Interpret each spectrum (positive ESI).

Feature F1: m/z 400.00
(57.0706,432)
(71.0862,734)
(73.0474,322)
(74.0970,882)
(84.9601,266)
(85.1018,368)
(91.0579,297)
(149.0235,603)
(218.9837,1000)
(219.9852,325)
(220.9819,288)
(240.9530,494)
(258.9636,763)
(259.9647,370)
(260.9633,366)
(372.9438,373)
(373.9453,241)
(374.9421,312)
Likely inorganic or metal-containing ion. Confidence 0.65. Elutes at 0.5 min.

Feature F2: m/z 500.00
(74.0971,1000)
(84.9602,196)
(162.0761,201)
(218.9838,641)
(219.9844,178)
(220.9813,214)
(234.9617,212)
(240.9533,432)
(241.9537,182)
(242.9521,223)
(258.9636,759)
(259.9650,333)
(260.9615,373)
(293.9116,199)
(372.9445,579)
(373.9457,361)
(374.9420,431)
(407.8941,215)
Likely inorganic or metal-containing ion. Confidence 0.80. Elutes at 0.5 min.

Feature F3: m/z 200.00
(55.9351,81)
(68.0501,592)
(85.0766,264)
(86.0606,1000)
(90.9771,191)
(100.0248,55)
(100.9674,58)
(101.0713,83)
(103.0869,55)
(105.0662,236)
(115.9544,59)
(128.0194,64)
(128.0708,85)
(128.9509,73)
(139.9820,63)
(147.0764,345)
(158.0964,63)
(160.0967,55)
Likely inorganic or metal-containing ion. A better scan would help confirm this. Confidence 0.78. Elutes at 0.5 min.

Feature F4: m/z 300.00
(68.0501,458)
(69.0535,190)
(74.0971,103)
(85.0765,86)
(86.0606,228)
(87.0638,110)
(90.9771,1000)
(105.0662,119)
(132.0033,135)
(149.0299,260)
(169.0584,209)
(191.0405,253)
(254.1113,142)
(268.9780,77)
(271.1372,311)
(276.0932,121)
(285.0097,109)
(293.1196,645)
Likely inorganic or metal-containing ion. A better scan would help confirm this. Confidence 0.78. Elutes at 0.5 min.

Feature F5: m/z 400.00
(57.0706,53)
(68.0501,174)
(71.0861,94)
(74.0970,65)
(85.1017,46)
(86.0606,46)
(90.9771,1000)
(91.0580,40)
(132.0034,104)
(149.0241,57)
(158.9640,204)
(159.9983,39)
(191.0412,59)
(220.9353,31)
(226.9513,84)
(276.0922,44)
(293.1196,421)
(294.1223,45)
Small ions: 74.0970 C4H12N+, 71.0861 C5H11+, 68.0501 C4H6N+. No confident formula. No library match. Elutes at 0.5 min.

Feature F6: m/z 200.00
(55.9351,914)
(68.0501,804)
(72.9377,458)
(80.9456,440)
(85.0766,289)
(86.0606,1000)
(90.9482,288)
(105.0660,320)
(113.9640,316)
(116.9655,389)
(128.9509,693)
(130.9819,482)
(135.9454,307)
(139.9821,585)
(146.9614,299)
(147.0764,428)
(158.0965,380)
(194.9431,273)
Likely inorganic or metal-containing ion. Confidence 0.80. Elutes at 0.6 min.

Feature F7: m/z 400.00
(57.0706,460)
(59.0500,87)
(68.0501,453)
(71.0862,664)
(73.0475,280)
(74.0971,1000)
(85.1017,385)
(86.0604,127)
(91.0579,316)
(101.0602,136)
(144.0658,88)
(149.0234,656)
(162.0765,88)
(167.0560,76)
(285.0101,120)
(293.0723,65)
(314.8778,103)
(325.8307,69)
Small ions: 162.0765 C6H12NO4+, 144.0658 C6H10NO3+, 101.0602 C5H9O2+, 86.0604 C4H8NO+, 85.1017 C6H13+, 74.0971 C4H12N+, 71.0862 C5H11+, 68.0501 C4H6N+. No confident formula. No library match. Elutes at 0.6 min.

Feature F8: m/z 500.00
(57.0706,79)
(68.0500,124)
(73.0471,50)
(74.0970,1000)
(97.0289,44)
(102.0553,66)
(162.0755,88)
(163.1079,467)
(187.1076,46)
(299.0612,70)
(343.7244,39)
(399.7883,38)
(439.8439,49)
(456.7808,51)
Likely inorganic or metal-containing ion. A better scan would help confirm this. Confidence 0.78. Elutes at 0.6 min.

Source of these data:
Instrument: Q Exactive HF
Preparation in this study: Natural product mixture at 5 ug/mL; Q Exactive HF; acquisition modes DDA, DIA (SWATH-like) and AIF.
This injection: method: data-independent acquisition (DIA/SWATH), Q Exactive HF; material: mixture of natural product standards; dose: 5 ug/mL; run type: standard
Dataset: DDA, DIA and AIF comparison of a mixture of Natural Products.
